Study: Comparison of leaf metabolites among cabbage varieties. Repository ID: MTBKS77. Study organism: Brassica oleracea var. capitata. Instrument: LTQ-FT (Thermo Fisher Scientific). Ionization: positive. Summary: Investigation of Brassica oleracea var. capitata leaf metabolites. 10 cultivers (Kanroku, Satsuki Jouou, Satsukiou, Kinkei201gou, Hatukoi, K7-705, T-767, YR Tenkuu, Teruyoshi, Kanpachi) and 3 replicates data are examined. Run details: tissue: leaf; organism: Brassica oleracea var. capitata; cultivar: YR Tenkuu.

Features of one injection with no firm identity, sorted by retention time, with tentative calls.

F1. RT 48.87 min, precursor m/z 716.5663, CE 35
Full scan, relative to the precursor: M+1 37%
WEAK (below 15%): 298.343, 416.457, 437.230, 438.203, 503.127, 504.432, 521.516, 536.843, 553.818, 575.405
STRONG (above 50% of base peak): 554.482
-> Tentative composition C40H78NO9+. This scan alone may not settle the call.
Annotated peaks: 554.482 C33H64NO5+

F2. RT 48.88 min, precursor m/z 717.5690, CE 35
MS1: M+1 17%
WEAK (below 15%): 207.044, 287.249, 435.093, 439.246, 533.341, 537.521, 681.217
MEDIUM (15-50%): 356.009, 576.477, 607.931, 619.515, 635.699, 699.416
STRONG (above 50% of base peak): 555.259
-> Tentative composition C40H78NO9+. What was isolated is the M+1 isotope of that ion.

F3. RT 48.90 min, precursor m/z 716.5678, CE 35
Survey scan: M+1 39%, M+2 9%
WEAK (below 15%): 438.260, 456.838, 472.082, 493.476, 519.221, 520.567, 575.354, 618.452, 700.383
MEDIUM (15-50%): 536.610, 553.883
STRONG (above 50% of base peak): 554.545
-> Tentative composition C40H78NO9+. This scan alone may not settle the call.
Annotated peaks: 618.452 C33H64NO9+

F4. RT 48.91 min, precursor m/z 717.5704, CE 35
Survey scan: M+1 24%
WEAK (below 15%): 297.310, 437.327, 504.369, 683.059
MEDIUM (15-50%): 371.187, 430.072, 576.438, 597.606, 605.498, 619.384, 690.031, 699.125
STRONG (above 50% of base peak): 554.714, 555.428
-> Tentative composition C40H78NO9+. What was isolated is the M+1 isotope of that ion.

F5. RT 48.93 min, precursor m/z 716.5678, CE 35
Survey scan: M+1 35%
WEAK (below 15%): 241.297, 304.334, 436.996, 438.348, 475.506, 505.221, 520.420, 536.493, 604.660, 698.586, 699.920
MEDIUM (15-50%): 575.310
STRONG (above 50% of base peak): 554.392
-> Tentative composition C40H78NO9+. This scan alone may not settle the call. Some main peaks are unassigned, so the spectrum may be mixed.

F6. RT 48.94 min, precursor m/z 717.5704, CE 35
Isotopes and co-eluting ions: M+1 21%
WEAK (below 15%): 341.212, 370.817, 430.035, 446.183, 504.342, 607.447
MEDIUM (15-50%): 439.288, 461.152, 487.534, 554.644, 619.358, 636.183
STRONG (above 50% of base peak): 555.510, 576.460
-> Tentative composition C40H78NO9+. What was isolated is the M+1 isotope of that ion.

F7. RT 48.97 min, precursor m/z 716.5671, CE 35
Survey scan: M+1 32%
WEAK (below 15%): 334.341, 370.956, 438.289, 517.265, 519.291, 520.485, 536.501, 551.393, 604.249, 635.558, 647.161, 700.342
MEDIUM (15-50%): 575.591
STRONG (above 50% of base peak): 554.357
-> Tentative composition C40H78NO9+. This scan alone may not settle the call. Some main peaks are unassigned, so the spectrum may be mixed.

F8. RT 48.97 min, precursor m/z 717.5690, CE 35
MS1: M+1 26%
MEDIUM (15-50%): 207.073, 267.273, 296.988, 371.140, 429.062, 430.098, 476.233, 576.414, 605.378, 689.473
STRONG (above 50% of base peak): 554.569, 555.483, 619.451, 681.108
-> Tentative composition C40H78NO9+. What was isolated is the M+1 isotope of that ion.

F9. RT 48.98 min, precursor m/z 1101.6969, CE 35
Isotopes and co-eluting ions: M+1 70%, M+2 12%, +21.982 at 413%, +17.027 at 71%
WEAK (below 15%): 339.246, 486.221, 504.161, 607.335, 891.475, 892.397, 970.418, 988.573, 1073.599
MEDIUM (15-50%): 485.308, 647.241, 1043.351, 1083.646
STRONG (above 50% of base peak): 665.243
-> Tentatively Aureobasidin A, CCC(C)C1NC(=O)C2CCCN2C(=O)C(Cc2ccccc2)N(C)C(=O)C(Cc2ccccc2)NC(=O)C(C(C)C)N(C)C(=O)C(C(C)CC)OC(=O)C(C(C)(C)O)N(C)C(=O)C(CC(C)C)NC(=O)C(C(C)C)N(C)C1=O or a related isomer (C60H92N8O11, [M+H]+).
Ranked candidates for C60H92N8O11 [M+H]+: Aureobasidin A, CCC(C)C1NC(=O)C2CCCN2C(=O)C(Cc2ccccc2)N(C)C(=O)C(Cc2ccccc2)NC(=O)C(C(C)C)N(C)C(=O)C(C(C)CC)OC(=O)C(C(C)(C)O)N(C)C(=O)C(CC(C)C)NC(=O)C(C(C)C)N(C)C1=O 56%; none of these 44%
Annotated peaks: 665.243 C33H37N4O11+; 988.573 C53H78N7O11+

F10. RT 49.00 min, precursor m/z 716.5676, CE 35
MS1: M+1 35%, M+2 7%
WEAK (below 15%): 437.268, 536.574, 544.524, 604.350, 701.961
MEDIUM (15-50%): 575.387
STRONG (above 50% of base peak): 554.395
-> Tentative composition C40H78NO9+. This scan alone may not settle the call. Some main peaks are unassigned, so the spectrum may be mixed.

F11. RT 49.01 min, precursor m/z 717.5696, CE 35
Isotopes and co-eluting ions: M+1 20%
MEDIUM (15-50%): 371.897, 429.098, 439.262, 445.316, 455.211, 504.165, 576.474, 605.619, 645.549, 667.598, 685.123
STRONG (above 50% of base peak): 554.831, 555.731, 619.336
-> Tentative composition C40H78NO9+. What was isolated is the M+1 isotope of that ion.

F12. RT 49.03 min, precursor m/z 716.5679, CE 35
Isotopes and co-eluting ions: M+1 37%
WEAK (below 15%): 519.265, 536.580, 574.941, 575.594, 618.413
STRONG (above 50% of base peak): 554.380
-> Tentative composition C40H78NO9+. This scan alone may not settle the call. Some main peaks are unassigned, so the spectrum may be mixed.

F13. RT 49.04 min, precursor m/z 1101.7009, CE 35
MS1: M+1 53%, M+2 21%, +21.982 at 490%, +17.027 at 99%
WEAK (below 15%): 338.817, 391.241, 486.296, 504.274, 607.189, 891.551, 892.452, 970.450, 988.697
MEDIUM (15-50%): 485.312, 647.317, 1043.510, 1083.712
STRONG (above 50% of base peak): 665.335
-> Tentatively Aureobasidin A, CCC(C)C1NC(=O)C2CCCN2C(=O)C(Cc2ccccc2)N(C)C(=O)C(Cc2ccccc2)NC(=O)C(C(C)C)N(C)C(=O)C(C(C)CC)OC(=O)C(C(C)(C)O)N(C)C(=O)C(CC(C)C)NC(=O)C(C(C)C)N(C)C1=O or a related isomer (C60H92N8O11, [M+H]+).
Ranked candidates for C60H92N8O11 [M+H]+: Aureobasidin A, CCC(C)C1NC(=O)C2CCCN2C(=O)C(Cc2ccccc2)N(C)C(=O)C(Cc2ccccc2)NC(=O)C(C(C)C)N(C)C(=O)C(C(C)CC)OC(=O)C(C(C)(C)O)N(C)C(=O)C(CC(C)C)NC(=O)C(C(C)C)N(C)C1=O 62%; CCC(C)C1OC(=O)C(C(C)(C)O)N(C)C(=O)C(CC(C)C)NC(=O)C(C(C)C)N(C)C(=O)C(CC(C)C)NC(=O)C2CCCN2C(=O)C(Cc2ccccc2)N(C)C(=O)C(Cc2ccccc2)NC(=O)C(C(C)C)N(C)C1=O 6%; none of these 32%

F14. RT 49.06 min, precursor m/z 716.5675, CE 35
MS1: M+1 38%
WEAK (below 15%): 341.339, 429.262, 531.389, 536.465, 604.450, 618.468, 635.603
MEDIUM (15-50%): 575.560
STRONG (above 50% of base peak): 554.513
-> Tentative composition C40H78NO9+. This scan alone may not settle the call.
Annotated peaks: 341.339 C22H45O2+; 531.389 C29H55O8+; 536.465 C33H62NO4+; 554.513 C34H68NO4+; 618.468 C37H64NO6+

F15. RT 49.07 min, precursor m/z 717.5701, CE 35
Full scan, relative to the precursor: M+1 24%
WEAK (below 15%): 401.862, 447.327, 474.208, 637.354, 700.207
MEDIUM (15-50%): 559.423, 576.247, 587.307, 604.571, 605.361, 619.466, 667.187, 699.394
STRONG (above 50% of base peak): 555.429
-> Tentative composition C40H78NO9+. What was isolated is the M+1 isotope of that ion.
